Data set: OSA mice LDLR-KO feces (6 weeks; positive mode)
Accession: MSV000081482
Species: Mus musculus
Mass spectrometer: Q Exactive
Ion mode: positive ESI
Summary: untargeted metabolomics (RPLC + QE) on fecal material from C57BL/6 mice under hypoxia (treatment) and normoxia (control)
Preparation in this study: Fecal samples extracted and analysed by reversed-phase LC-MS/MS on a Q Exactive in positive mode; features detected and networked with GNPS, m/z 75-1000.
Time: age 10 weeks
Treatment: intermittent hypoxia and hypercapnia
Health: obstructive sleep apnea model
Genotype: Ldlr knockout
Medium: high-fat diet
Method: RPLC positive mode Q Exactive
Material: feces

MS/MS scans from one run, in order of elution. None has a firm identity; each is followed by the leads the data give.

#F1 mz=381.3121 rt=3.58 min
TOP, >60%	72.0810 [C4H10N+], 89.1073 [C4H13N2+]
HIGH, 25-60%	363.3004 [C22H39N2O2+]
MID, 5-25%	67.0551 [C5H7+], 69.0707 [C5H9+], 70.0659 [C4H8N+], 81.0700 [C6H9+], 84.0816 [C5H10N+], 86.0972 [C5H12N+], 91.0541 [C7H7+], 93.0698 [C7H9+], 95.0855 [C7H11+], 98.0602 [C5H8NO+], 107.0854 [C8H11+], 109.1012 [C8H13+], 119.0867 [C9H11+], 120.0810 [C8H10N+], 121.1026, 131.0856 [C10H11+], 133.1031, 145.1029, 147.1187, 159.1190, 229.1986, 247.2091, 346.2805, 364.3071 [C22H40N2O2+•]
LOW, <5%	115.0881
Annotation?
Likely formula C22H40N2O3 ([M+H]+, ion C22H41N2O3+). (p = 0.81).
Possible structures for C22H40N2O3 [M+H]+ (probability): CCCCCC(O)C=CC1CCC(=O)C1CCCCC(=O)NCCCCN (in silico) 11% | other 89%

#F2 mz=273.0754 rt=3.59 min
TOP, >60%	123.0441 [C7H7O2+], 273.0752 [C15H13O5+ precursor]
HIGH, 25-60%	107.0492 [C7H7O+], 151.0390 [C8H7O3+], 179.0340 [C9H7O4+], 255.0648 [C15H11O4+]
MID, 5-25%	95.0491 [C6H7O+], 124.0476, 153.0183 [C7H5O4+], 180.0374, 189.0548 [C11H9O3+], 227.0703 [C14H11O3+]
LOW, <5%	86.0964, 161.0599, 228.0734, 245.0798, 256.0683
Best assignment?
[M+H]+ of C15H12O5; best candidate, uncertain: BIDD:ER0071, O=C1c2c(O)cc(O)cc2OCC1c1ccc(O)cc1. Likely class: Isoflavonoids. (p = 0.52).
Possible structures for C15H12O5 [M+H]+ (probability): BIDD:ER0071, O=C1c2c(O)cc(O)cc2OCC1c1ccc(O)cc1 52% | 6-Hydroxydihydrodaidzein, O=C1c2cc(O)c(O)cc2OCC1c1ccc(O)cc1 18% | 8-Hydroxydihydrodaidzein, O=C1c2ccc(O)c(O)c2OCC1c1ccc(O)cc1 5% | 7,8-dihydroxy-3-(4-hydroxyphenyl)-3,4-dihydrochromen-2-one, O=C1Oc2c(ccc(O)c2O)CC1c1ccc(O)cc1 4% | other 21%

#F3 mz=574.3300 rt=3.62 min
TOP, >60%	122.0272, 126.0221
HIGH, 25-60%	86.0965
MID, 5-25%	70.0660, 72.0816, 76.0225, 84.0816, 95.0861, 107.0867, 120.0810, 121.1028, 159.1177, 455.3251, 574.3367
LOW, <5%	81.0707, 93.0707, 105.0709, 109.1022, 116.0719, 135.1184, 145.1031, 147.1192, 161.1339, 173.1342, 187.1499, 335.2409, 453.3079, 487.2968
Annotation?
Small ions: 159.1177 C12H15+, 120.0810 C8H10N+, 107.0867 C8H11+, 95.0861 C7H11+, 86.0965 C5H12N+, 84.0816 C5H10N+, 72.0816 C4H10N+, 70.0660 C4H8N+. Commonly read as 120.0810 (phenylalanine immonium), 86.0965 (leucine or isoleucine immonium), though other structures fit.

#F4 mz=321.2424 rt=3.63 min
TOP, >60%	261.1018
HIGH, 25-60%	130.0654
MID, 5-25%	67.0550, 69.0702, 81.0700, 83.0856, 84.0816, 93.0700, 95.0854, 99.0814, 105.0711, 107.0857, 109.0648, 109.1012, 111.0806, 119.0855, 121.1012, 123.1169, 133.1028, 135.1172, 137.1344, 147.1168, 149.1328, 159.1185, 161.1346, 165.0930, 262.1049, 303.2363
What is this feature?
The ion is C20H33O3+.

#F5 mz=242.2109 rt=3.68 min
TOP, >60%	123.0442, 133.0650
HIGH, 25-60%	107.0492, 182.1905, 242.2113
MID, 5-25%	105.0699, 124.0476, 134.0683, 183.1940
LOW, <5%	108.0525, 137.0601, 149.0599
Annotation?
Likely formula C14H27NO2 ([M+H]+, ion C14H28NO2+).

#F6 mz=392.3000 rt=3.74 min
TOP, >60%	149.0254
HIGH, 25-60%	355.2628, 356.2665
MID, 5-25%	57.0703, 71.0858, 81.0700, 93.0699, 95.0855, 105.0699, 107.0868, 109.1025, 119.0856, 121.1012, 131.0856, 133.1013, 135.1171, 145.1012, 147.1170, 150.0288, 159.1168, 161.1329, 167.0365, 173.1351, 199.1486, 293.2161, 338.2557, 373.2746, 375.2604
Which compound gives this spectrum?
Small ions: 161.1329 C12H17+, 159.1168 C12H15+, 147.1170 C11H15+, 145.1012 C11H13+, 135.1171 C10H15+, 133.1013 C10H13+, 131.0856 C10H11+, 119.0856 C9H11+, 109.1025 C8H13+, 107.0868 C8H11+, 105.0699 C8H9+, 95.0855 C7H11+, 93.0699 C7H9+, 81.0700 C6H9+, 71.0858 C5H11+, 57.0703 C4H9+.

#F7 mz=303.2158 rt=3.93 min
TOP, >60%	180.1019, 249.1846 [C16H25O2+]
HIGH, 25-60%	121.1013, 148.0758
MID, 5-25%	67.0546 [C5H7+], 79.0545 [C6H7+], 81.0700 [C6H9+], 83.0856 [C6H11+], 93.0699 [C7H9+], 95.0856 [C7H11+], 105.0698 [C8H9+], 107.0855 [C8H11+], 109.1011 [C8H13+], 119.0870, 124.0759, 133.1014 [C10H13+], 135.1169 [C10H15+], 137.0964 [C9H13O+], 147.1172 [C11H15+], 149.0980, 151.0756 [C9H11O2+], 151.1118 [C10H15O+], 153.0914 [C9H13O2+], 166.0863, 189.0911, 213.1637 [C16H21+], 231.1742 [C16H23O+], 250.1879
Identity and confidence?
Ion formula probably C16H31O5+. (p = 0.55)

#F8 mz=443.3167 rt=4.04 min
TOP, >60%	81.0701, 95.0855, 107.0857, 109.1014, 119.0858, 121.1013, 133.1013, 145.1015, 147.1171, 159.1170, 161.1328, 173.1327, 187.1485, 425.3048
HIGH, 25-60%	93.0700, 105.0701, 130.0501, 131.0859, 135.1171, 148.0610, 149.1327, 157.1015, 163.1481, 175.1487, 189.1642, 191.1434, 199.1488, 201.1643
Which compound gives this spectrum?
Neutral losses: H2O to 425.3048. Small ions: 173.1327 C13H17+, 163.1481 C12H19+, 161.1328 C12H17+, 159.1170 C12H15+, 157.1015 C12H13+, 149.1327 C11H17+, 147.1171 C11H15+, 145.1015 C11H13+, 135.1171 C10H15+, 133.1013 C10H13+, 131.0859 C10H11+, 130.0501 C5H8NO3+, 119.0858 C9H11+, 109.1014 C8H13+, 107.0857 C8H11+, 105.0701 C8H9+, 95.0855 C7H11+, 93.0700 C7H9+, 81.0701 C6H9+.

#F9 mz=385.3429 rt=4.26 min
TOP, >60%	350.3055 [C22H40NO2+], 367.3323 [C22H43N2O2+], 369.2428
HIGH, 25-60%	72.0811 [C4H10N+], 95.0855 [C7H11+], 184.1336 [C10H18NO2+], 351.2323, 368.3370, 385.3422 [C22H45N2O3+ precursor]
MID, 5-25%	67.0546 [C5H7+], 69.0708 [C5H9+], 81.0700 [C6H9+], 83.0864 [C6H11+], 93.0700 [C7H9+], 105.0710 [C8H9+], 107.0856 [C8H11+], 109.1015 [C8H13+], 119.0859 [C9H11+], 121.1016, 133.1014 [C10H13+], 135.1169 [C10H15+], 145.1015 [C11H13+], 147.1189, 173.0987, 185.1366, 209.1361, 333.2254, 351.3073
Annotation?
Likely formula C22H44N2O3 ([M+H]+, ion C22H45N2O3+). (p = 0.74)

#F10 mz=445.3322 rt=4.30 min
TOP, >60%	97.0649 [C6H9O+], 159.1169 [C12H15+], 427.3210 [C28H43O3+]
HIGH, 25-60%	81.0701 [C6H9+], 95.0856 [C7H11+], 105.0701 [C8H9+], 107.0869 [C8H11+], 109.1013 [C8H13+], 119.0857 [C9H11+], 121.1029, 130.0502, 133.0651 [C9H9O+], 133.1032, 145.1016 [C11H13+], 147.1171 [C11H15+], 148.0627, 149.1327 [C11H17+], 157.1012 [C12H13+], 161.1325 [C12H17+], 163.1484 [C12H19+], 173.1327 [C13H17+], 187.1488 [C14H19+], 191.1433 [C13H19O+], 199.1491 [C15H19+], 201.1644 [C15H21+], 369.2794 [C25H37O2+], 428.3333, 445.3329 [C28H45O4+ precursor]
What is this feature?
Likely formula C28H44O4 ([M+H]+, ion C28H45O4+). (p = 0.73)

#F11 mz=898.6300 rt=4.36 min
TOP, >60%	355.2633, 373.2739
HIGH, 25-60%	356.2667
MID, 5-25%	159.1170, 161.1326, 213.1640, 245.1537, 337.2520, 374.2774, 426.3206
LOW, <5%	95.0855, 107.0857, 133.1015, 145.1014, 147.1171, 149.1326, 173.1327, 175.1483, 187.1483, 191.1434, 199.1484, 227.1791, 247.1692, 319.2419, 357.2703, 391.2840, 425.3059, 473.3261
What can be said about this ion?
Small ions: 161.1326 C12H17+, 159.1170 C12H15+.

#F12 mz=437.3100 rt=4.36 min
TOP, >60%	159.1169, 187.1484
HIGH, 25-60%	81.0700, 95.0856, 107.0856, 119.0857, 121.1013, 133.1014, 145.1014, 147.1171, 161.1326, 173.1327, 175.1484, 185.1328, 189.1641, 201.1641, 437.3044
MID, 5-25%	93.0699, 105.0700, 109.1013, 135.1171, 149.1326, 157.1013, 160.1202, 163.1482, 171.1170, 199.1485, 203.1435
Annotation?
Candidate ion formulas, none certain: C22H45O8+ (100% of fragment height); C26H45O3S+ (100% of fragment height). Top candidate: [M+H]+ of C22H44O8. Under C22H45O8+: main product ions: 203.1435 C14H19O+, 201.1641 C15H21+, 199.1485 C15H19+, 189.1641 C14H21+, 187.1484 C14H19+, 185.1328 C14H17+, 175.1484 C13H19+, 173.1327 C13H17+, 171.1170 C13H15+, 163.1482 C12H19+, 161.1326 C12H17+, 159.1169 C12H15+, 157.1013 C12H13+, 149.1326 C11H17+, 147.1171 C11H15+, 145.1014 C11H13+, 135.1171 C10H15+, 133.1014 C10H13+, 119.0857 C9H11+, 109.1013 C8H13+, 107.0856 C8H11+, 105.0700 C8H9+, 95.0856 C7H11+, 93.0699 C7H9+, 81.0700 C6H9+.

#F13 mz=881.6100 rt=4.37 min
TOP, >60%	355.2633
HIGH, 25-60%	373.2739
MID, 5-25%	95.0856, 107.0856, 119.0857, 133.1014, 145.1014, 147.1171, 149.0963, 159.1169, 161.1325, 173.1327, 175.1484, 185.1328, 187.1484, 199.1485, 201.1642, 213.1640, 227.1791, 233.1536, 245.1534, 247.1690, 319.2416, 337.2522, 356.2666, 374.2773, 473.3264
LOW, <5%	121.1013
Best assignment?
Small ions: 173.1327 C13H17+, 161.1325 C12H17+, 159.1169 C12H15+, 147.1171 C11H15+, 145.1014 C11H13+, 133.1014 C10H13+, 119.0857 C9H11+, 107.0856 C8H11+, 95.0856 C7H11+.

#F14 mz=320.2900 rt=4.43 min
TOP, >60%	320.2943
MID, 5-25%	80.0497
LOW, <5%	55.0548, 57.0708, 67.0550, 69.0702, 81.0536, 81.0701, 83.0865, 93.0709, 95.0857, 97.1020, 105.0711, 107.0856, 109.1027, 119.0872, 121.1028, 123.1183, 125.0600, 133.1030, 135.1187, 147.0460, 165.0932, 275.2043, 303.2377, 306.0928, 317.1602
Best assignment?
Small ions: 107.0856 C8H11+, 97.1020 C7H13+, 95.0857 C7H11+, 93.0709 C7H9+, 83.0865 C6H11+, 81.0701 C6H9+, 80.0497 C5H6N+, 69.0702 C5H9+, 57.0708 C4H9+, 55.0548 C4H7+.

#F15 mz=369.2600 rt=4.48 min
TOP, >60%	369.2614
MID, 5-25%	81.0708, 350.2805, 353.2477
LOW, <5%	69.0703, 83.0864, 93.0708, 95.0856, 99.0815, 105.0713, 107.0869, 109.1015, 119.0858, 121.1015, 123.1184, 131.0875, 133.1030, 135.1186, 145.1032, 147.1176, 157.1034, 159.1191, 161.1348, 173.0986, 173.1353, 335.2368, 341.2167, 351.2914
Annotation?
The ion is C19H38NaO5+. Another ion of the same compound would help confirm this.

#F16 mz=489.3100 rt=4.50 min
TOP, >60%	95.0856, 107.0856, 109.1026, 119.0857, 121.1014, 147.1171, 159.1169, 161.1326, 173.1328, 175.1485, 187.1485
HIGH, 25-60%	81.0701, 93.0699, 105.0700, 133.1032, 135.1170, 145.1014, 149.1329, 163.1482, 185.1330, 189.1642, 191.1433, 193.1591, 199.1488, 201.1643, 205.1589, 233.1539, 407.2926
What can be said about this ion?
Candidate ion formulas, none certain: C31H41N2O3+ (90% of fragment height). Small ions: 173.1328 C13H17+, 163.1482 C12H19+, 161.1326 C12H17+, 159.1169 C12H15+, 149.1329 C11H17+, 147.1171 C11H15+, 145.1014 C11H13+, 135.1170 C10H15+, 119.0857 C9H11+, 107.0856 C8H11+, 105.0700 C8H9+, 95.0856 C7H11+, 93.0699 C7H9+, 81.0701 C6H9+.

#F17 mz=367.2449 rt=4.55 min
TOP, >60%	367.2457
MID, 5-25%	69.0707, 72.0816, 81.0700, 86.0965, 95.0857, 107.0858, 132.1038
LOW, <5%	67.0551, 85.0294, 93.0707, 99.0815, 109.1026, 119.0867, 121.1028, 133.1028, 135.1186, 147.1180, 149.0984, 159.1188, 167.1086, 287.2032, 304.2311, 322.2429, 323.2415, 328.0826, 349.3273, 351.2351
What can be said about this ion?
Small ions: 147.1180 C11H15+, 119.0867 C9H11+, 107.0858 C8H11+, 99.0815 C6H11O+, 95.0857 C7H11+, 93.0707 C7H9+, 86.0965 C5H12N+, 85.0294 C4H5O2+, 81.0700 C6H9+, 72.0816 C4H10N+, 69.0707 C5H9+, 67.0551 C5H7+. Commonly read as 86.0965 (leucine or isoleucine immonium), though other structures fit.

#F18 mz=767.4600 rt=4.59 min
TOP, >60%	141.0185 [C6H5O4+], 423.3629 [C30H47O+]
HIGH, 25-60%	95.0856 [C7H11+], 109.1013 [C8H13+], 121.1012, 135.1171 [C10H15+], 149.1327 [C11H17+], 161.1324 [C12H17+], 163.1505, 175.1483 [C13H19+], 189.1643 [C14H21+], 201.1673, 203.1797 [C15H23+], 217.1956 [C16H25+], 424.3687, 441.3721 [C30H49O2+]
MID, 5-25%	81.0709 [C6H9+], 97.0296 [C5H5O2+], 107.0857 [C8H11+], 111.0806 [C7H11O+], 123.1170 [C9H15+], 133.1013 [C10H13+], 177.1638 [C13H21+], 215.1801 [C16H23+], 219.1781, 229.1950 [C17H25+], 247.2062 [C17H27O+], 442.3766
What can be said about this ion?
[M+H]+ of C41H66O13; probably Soyasaponin IV, CC1(C)CC(O)C2(C)CCC3(C)C(=CCC4C5(C)CCC(OC6OC(C(=O)O)C(O)C(O)C6OC6OCC(O)C(O)C6O)C(C)(CO)C5CCC43C)C2C1 or a near isomer. (p = 0.81).
Possible structures for C41H66O13 [M+H]+ (probability): Soyasaponin IV, CC1(C)CC(O)C2(C)CCC3(C)C(=CCC4C5(C)CCC(OC6OC(C(=O)O)C(O)C(O)C6OC6OCC(O)C(O)C6O)C(C)(CO)C5CCC43C)C2C1 30% | CC1(C)CC(O)C2(C)CCC3(C)C(=CCC4C5(C)CCC(OC6OC(C(=O)O)C(O)C(O)C6OC6OC(CO)C(O)C6O)C(C)(CO)C5CCC43C)C2C1 5% | other 65%

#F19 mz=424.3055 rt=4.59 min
TOP, >60%	57.0340 [C3H5O+], 95.0856 [C7H11+], 109.1013 [C8H13+], 159.1170 [C12H15+], 353.2472 [C24H33O2+], 355.2630, 371.2583 [C24H35O3+], 373.2744
HIGH, 25-60%	81.0700 [C6H9+], 84.0810, 105.0700 [C8H9+], 107.0857 [C8H11+], 119.0857 [C9H11+], 120.0809, 121.1013, 133.1015 [C10H13+], 135.1173 [C10H15+], 145.1016 [C11H13+], 147.1171 [C11H15+], 148.0759, 149.1328 [C11H17+], 157.1015 [C12H13+], 161.1327 [C12H17+], 163.1505, 173.1352, 175.1483 [C13H19+], 187.1513, 231.1503
What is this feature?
The ion is C24H42NO5+. Likely class: Steroids and steroid derivatives. (p = 1.00)
